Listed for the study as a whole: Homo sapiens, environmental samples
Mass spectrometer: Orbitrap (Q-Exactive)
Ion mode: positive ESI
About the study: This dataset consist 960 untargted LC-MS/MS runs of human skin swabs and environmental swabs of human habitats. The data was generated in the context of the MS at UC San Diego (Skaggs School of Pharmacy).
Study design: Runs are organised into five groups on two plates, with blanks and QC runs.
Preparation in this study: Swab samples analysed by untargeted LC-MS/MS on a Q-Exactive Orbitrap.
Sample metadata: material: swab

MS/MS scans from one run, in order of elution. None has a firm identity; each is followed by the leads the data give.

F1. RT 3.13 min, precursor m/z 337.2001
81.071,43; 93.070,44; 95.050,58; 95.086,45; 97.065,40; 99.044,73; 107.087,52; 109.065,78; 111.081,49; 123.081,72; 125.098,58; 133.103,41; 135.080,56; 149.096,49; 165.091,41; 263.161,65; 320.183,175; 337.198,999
Small ions: 149.096 C10H13O+, 111.081 C7H11O+, 109.065 C7H9O+, 99.044 C5H7O2+, 97.065 C6H9O+, 95.086 C7H11+, 95.050 C6H7O+, 93.070 C7H9+.

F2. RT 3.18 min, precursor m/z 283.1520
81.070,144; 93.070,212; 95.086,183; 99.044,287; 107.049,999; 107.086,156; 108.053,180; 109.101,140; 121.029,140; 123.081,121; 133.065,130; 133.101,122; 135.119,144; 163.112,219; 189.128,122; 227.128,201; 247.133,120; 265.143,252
Losses from the precursor: H2O to 265.143. Small ions: 163.112 C11H15O+, 133.101 C10H13+, 109.101 C8H13+, 107.086 C8H11+, 99.044 C5H7O2+, 95.086 C7H11+, 93.070 C7H9+, 81.070 C6H9+.

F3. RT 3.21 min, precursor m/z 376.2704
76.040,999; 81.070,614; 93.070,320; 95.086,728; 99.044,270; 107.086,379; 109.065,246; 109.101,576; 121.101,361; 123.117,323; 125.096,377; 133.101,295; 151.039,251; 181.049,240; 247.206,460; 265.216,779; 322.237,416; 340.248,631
Small ions: 133.101 C10H13+, 123.117 C9H15+, 109.101 C8H13+, 109.065 C7H9O+, 107.086 C8H11+, 99.044 C5H7O2+, 95.086 C7H11+, 93.070 C7H9+, 81.070 C6H9+, 76.040 C2H6NO2+. Tentative formulas, best first: C19H38NO6+, score 0.41.

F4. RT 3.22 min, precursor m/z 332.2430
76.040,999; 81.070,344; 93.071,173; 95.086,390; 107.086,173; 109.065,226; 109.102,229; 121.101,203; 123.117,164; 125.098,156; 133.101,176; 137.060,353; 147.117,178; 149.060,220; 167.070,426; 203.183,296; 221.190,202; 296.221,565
C17H34NO5+; most likely C17H33NO5 as [M+H]+. No structure assigned. Estimated probability 0.82.
Assigned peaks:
  296.221 C17H30NO3+
  221.190 C15H25O+
  167.070 C9H11O3+
  149.060 C9H9O2+
  147.117 C11H15+
  137.060 C8H9O2+
  133.101 C10H13+
  123.117 C9H15+
  109.102 C8H13+
  109.065 C7H9O+
  107.086 C8H11+
  95.086 C7H11+
  81.070 C6H9+
  76.040 C2H6NO2+

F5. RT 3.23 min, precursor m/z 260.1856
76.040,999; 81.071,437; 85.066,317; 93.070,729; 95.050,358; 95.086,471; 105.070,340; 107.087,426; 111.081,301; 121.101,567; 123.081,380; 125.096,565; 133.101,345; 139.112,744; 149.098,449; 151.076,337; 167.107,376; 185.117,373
Tentative composition C13H26NO4+. Estimated probability 0.63.
Assigned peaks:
  185.117 C10H17O3+
  167.107 C10H15O2+
  139.112 C9H15O+
  133.101 C10H13+
  111.081 C7H11O+
  105.070 C8H9+
  95.086 C7H11+
  95.050 C6H7O+
  93.070 C7H9+
  76.040 C2H6NO2+

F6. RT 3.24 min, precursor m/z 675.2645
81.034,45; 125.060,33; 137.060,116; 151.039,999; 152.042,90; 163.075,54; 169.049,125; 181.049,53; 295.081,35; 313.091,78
Tentatively COc1cc(CC(CO)C(CO)Cc2ccc(OC3OC(COC(=O)c4ccc(O)c(OC)c4)C(O)C(O)C3O)c(OC)c2)ccc1O or a related isomer (C34H42O14, [M+H]+). Class: Lignan glycosides. Estimated probability 0.52.
Assigned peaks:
  313.091 C14H17O8+
  181.049 C9H9O4+
  169.049 C8H9O4+
  163.075 C10H11O2+
  151.039 C8H7O3+
  137.060 C8H9O2+
  81.034 C5H5O+
Candidates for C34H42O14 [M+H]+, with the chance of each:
  COc1cc(CC(CO)C(CO)Cc2ccc(OC3OC(COC(=O)c4ccc(O)c(OC)c4)C(O)C(O)C3O)c(OC)c2)ccc1O, p=41%
  not listed, p=59%

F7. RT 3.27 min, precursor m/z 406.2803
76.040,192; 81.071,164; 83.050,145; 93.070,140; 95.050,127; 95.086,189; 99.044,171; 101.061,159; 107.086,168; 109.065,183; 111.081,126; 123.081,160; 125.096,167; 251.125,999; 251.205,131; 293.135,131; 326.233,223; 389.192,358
Small ions: 111.081 C7H11O+, 109.065 C7H9O+, 107.086 C8H11+, 99.044 C5H7O2+, 95.086 C7H11+, 95.050 C6H7O+, 93.070 C7H9+, 83.050 C5H7O+, 81.071 C6H9+, 76.040 C2H6NO2+.

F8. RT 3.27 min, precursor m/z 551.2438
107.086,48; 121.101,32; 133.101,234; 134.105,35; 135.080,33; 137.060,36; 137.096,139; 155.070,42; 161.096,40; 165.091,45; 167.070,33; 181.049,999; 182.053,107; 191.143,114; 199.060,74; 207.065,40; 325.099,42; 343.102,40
Small ions: 137.096 C9H13O+, 133.101 C10H13+.
